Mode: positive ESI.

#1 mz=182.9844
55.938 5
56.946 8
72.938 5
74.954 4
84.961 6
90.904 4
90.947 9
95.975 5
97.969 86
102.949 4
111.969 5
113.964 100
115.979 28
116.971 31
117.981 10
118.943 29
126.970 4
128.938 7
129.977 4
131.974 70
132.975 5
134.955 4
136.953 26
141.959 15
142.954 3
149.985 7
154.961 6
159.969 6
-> Reads as inorganic or metal-containing ion. Confidence 0.80. Retention time: 810 s.

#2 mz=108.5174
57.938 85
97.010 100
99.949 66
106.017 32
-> Reads as inorganic or metal-containing ion. A better scan would help confirm this. Confidence 0.78. Retention time: 793 s.

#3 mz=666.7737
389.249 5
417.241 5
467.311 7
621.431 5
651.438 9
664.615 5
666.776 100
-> Reads as inorganic or metal-containing ion. A better scan would help confirm this. Confidence 0.71. Retention time: 702 s.

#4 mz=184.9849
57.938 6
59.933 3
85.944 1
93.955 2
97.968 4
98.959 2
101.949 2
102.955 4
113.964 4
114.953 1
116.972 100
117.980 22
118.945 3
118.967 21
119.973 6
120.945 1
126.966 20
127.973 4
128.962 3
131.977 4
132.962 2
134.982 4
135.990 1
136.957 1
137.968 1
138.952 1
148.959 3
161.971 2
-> Reads as inorganic or metal-containing ion. Confidence 0.80. Retention time: 794 s.

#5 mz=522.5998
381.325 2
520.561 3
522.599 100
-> Best ion formula, uncertain: C36H76N+. A better scan would help confirm this. Retention time: 679 s.

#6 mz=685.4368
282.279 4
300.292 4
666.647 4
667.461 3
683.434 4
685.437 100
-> Best ion formula, uncertain: C42H63NaO4P+. This ion alone may not settle the call. Retention time: 708 s.

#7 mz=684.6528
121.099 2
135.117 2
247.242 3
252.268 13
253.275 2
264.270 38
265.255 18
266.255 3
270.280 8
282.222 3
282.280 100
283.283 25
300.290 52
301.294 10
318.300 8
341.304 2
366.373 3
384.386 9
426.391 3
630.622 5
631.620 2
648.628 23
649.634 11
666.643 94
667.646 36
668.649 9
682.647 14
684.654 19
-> A weak lead: Cer 42:0;O4, C42H85NO5, [M+H]+. Confidence 0.53. Retention time: 693 s.
Peak assignments: 252.268 = C17H34N+; 264.270 = C18H34N+; 270.280 = C17H36NO+; 282.280 = C18H36NO+; 300.290 = C18H38NO2+; 318.300 = C18H40NO3+; 384.386 = C24H50NO2+; 630.622 = C42H80NO2+; 648.628 = C42H82NO3+; 666.643 = C42H84NO4+; 684.654 = precursor

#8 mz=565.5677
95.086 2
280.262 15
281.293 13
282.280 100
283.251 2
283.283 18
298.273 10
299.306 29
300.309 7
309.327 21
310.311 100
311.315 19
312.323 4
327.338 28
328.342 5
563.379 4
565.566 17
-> Tentatively N-[2-(hexadecanoylamino)ethyl]octadecanamide, CCCCCCCCCCCCCCCCCC(=O)NCCNC(=O)CCCCCCCCCCCCCCC or a related isomer (C36H72N2O2, [M+H]+). Class: Fatty Acyls. Confidence 0.64. Retention time: 785 s.
Ranked candidates for C36H72N2O2 [M+H]+: N-[2-(hexadecanoylamino)ethyl]octadecanamide, CCCCCCCCCCCCCCCCCC(=O)NCCNC(=O)CCCCCCCCCCCCCCC (0.64); not listed (0.36)
Peak assignments: 280.262 = C18H34NO+; 282.280 = C18H36NO+; 298.273 = C18H36NO2+; 299.306 = C18H39N2O+; 309.327 = C20H41N2+; 310.311 = C20H40NO+; 327.338 = C20H43N2O+; 565.566 = precursor

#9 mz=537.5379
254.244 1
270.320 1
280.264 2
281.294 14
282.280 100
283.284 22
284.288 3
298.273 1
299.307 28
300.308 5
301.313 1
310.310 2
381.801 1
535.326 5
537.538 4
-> Tentatively N-[2-(hexadecanoylamino)ethyl]hexadecanamide, CCCCCCCCCCCCCCCC(=O)NCCNC(=O)CCCCCCCCCCCCCCC or a related isomer (C34H68N2O2, [M+H]+). Confidence 0.68. Retention time: 717 s.
Ranked candidates for C34H68N2O2 [M+H]+: N-[2-(hexadecanoylamino)ethyl]hexadecanamide, CCCCCCCCCCCCCCCC(=O)NCCNC(=O)CCCCCCCCCCCCCCC (0.68); not listed (0.32)
Peak assignments: 281.294 = C18H37N2+; 282.280 = C18H36NO+; 299.307 = C18H39N2O+; 537.538 = precursor

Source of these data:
Source given for the study: food metagenome
Acquired on: maXis
Method: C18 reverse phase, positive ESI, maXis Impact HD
Material: food
Title: GFOP - Food - Plate1-26;28
